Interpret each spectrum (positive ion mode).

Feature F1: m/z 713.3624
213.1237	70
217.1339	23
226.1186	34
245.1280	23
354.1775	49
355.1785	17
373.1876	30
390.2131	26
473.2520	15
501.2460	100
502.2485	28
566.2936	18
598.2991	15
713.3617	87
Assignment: Formula candidates: C34H57N4O8S2+ (100% of fragment height). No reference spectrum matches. tR 3.3 min.

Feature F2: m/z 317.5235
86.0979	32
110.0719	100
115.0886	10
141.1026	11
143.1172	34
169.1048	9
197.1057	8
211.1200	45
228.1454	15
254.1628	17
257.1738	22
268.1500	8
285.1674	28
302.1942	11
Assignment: Small ions: 110.0719 C5H8N3+. No formula scored well. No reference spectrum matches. tR 3.4 min.

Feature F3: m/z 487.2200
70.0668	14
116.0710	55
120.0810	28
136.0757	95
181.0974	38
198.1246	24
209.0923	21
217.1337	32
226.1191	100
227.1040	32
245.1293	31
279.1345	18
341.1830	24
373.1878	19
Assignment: Tentative composition C24H31N4O7+. tR 3.4 min.
Peak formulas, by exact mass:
373.1878 = C19H25N4O4+ loss of C5H6O3
341.1830 = C15H25N4O5+ loss of C9H6O2
279.1345 = C14H19N2O4+
245.1293 = C14H17N2O2+
227.1040 = C10H15N2O4+
226.1191 = C10H16N3O3+
217.1337 = C13H17N2O+
209.0923 = C10H13N2O3+
198.1246 = C9H16N3O2+
181.0974 = C9H13N2O2+
136.0757 = C8H10NO+
120.0810 = C8H10N+
116.0710 = C5H10NO2+

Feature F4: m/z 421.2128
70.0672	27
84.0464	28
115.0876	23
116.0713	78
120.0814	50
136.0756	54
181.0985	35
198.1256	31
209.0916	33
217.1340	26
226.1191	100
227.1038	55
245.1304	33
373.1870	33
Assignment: Tentative composition C17H33N4O6S+. This scan alone may not settle the call. tR 3.4 min.
Peak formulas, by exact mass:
227.1038 = C10H15N2O4+ loss of C7H18N2O2S
226.1191 = C10H16N3O3+ loss of C7H17NO3S
217.1340 = C13H17N2O+
209.0916 = C10H13N2O3+
181.0985 = C9H13N2O2+
136.0756 = C8H10NO+
120.0814 = C8H10N+
116.0713 = C5H10NO2+
115.0876 = C5H11N2O+

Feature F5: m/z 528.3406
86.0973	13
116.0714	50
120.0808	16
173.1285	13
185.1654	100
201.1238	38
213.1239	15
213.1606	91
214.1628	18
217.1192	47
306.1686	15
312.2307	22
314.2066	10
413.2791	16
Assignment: Small ions: 120.0808 C8H10N+, 116.0714 C5H10NO2+. No formula scored well. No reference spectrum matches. tR 3.5 min.

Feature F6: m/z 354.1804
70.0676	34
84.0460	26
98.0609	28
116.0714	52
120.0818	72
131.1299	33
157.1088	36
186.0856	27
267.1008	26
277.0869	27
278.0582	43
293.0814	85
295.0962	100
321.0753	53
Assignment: Small ions: 157.1088 C6H13N4O+, 131.1299 C5H15N4+, 116.0714 C5H10NO2+, 98.0609 C5H8NO+. No formula scored well. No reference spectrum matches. tR 3.6 min.

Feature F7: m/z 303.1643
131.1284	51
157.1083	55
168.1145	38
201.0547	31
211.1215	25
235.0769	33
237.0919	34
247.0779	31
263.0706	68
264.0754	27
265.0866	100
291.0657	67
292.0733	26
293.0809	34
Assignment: Small ions: 157.1083 C6H13N4O+. No formula scored well. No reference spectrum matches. tR 3.6 min.

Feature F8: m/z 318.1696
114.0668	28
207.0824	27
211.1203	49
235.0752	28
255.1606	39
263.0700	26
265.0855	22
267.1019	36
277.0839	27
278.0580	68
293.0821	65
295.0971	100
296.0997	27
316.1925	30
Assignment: Small ions: 114.0668 C4H8N3O+. No formula scored well. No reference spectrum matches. tR 3.6 min.

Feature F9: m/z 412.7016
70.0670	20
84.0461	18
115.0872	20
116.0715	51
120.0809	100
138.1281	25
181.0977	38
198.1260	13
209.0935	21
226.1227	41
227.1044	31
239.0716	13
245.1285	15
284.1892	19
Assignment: Small ions: 138.1281 C9H16N+, 120.0809 C8H10N+, 116.0715 C5H10NO2+, 115.0872 C5H11N2O+. No formula scored well. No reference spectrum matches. tR 3.7 min.

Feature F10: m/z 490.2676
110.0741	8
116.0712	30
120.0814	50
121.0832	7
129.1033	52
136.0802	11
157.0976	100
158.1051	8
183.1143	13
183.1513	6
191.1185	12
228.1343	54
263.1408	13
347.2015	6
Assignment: Small ions: 157.0976 C7H13N2O2+, 120.0814 C8H10N+, 116.0712 C5H10NO2+. No formula scored well. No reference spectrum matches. tR 3.8 min.

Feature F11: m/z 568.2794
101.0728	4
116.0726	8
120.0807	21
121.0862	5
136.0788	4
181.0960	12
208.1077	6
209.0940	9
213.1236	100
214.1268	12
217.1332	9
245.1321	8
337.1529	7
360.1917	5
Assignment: Likely formula C29H37N5O7 ([M+H]+, ion C29H38N5O7+). tR 3.9 min.
Chance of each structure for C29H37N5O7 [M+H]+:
0.19 O=C1CCC(C(=O)N2CCCC2C(=O)NC(Cc2ccccc2)C(=O)N2CCCC2C(=O)N2CCCC2C(=O)O)N1 (in silico)
0.81 something else
Peak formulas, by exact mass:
360.1917 = C19H26N3O4+
217.1332 = C13H17N2O+
213.1236 = C10H17N2O3+
208.1077 = C10H14N3O2+
181.0960 = C7H11N5O+•
120.0807 = C8H10N+

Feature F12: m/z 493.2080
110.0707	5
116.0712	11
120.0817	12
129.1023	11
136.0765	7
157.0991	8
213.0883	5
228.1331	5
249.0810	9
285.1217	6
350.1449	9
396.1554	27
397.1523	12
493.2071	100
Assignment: Likely formula C24H30N4O6 ([M+Na]+, ion C24H30N4NaO6+). Another ion of the same compound would help confirm this. tR 3.9 min.
Peak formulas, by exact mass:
493.2071 = C24H30N4NaO6+ precursor
350.1449 = C15H23N2NaO6+•
285.1217 = C14H18N2NaO3+
249.0810 = C5H14N4NaO6+
228.1331 = C8H19N3NaO3+
136.0765 = C8H10NO+
129.1023 = C6H13N2O+
120.0817 = C8H10N+
116.0712 = C5H10NO2+

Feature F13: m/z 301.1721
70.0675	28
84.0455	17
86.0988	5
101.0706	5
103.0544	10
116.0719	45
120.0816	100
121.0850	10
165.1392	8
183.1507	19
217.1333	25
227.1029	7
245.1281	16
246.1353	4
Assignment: Small ions: 165.1392 C10H17N2+, 120.0816 C8H10N+, 103.0544 C8H7+, 101.0706 C4H9N2O+. No formula scored well. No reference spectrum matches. tR 3.9 min.

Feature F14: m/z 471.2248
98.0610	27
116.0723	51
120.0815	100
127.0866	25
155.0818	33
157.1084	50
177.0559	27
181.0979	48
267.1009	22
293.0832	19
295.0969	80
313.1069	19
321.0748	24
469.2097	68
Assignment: Likely formula C24H30N4O6 ([M+H]+, ion C24H31N4O6+). This scan alone may not settle the call. tR 3.9 min.
Peak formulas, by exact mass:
295.0969 = C18H15O4+ loss of C6H16N4O2
293.0832 = C21H11NO+•
267.1009 = C15H13N3O2+•
181.0979 = C9H13N2O2+
177.0559 = C10H9O3+
157.1084 = C6H13N4O+
155.0818 = C7H11N2O2+
127.0866 = C6H11N2O+
120.0815 = C8H10N+
98.0610 = C5H8NO+

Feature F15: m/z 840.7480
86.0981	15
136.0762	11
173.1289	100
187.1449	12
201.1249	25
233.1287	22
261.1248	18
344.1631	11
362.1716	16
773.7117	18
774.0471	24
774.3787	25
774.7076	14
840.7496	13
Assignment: Small ions: 173.1289 C8H17N2O2+, 136.0762 C8H10NO+. No formula scored well. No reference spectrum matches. tR 4.1 min.

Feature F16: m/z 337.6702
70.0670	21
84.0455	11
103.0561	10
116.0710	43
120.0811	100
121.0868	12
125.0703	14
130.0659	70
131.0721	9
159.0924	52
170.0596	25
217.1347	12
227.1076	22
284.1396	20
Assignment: Small ions: 130.0659 C9H8N+, 120.0811 C8H10N+, 116.0710 C5H10NO2+. No formula scored well. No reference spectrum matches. tR 4.2 min.

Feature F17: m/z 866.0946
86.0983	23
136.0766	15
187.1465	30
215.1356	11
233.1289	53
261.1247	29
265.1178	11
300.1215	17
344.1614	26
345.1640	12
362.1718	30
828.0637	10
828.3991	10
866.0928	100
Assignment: Small ions: 136.0766 C8H10NO+. No formula scored well. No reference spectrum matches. tR 4.2 min.

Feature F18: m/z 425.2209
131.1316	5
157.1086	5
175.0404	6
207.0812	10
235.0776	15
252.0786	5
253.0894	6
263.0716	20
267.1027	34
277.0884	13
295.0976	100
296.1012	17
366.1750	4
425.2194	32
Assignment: Likely formula C23H28N4O4 ([M+H]+, ion C23H29N4O4+). tR 4.4 min.
Peak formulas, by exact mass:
425.2194 = C23H29N4O4+ precursor
295.0976 = C18H15O4+ loss of C5H14N4
277.0884 = C21H11N+•
267.1027 = C17H15O3+ loss of C6H14N4O
263.0716 = C17H11O3+ loss of C6H18N4O
207.0812 = C15H11O+
175.0404 = C10H7O3+
157.1086 = C6H13N4O+

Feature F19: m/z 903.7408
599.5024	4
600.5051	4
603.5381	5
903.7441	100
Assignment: Likely formula C57H100O6 ([M+Na]+, ion C57H100NaO6+). Likely class: Glycerolipids. tR 10.5 min.
Peak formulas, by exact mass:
903.7441 = C57H100NaO6+ precursor
603.5381 = C39H71O4+
599.5024 = C37H68NaO4+

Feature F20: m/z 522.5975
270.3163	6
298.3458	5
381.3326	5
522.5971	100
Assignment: Ion formula C36H76N+; adduct and structure open. tR 12.9 min.

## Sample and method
Source given for the study: food metagenome
MS platform: maXis
Run details: method: C18 RP-UHPLC, Bruker maXis Impact Q-TOF, positive mode LC-MS/MS; material: food and beverage; extract: ethanol
Title: Global Foodomics dataset 3500
Accession: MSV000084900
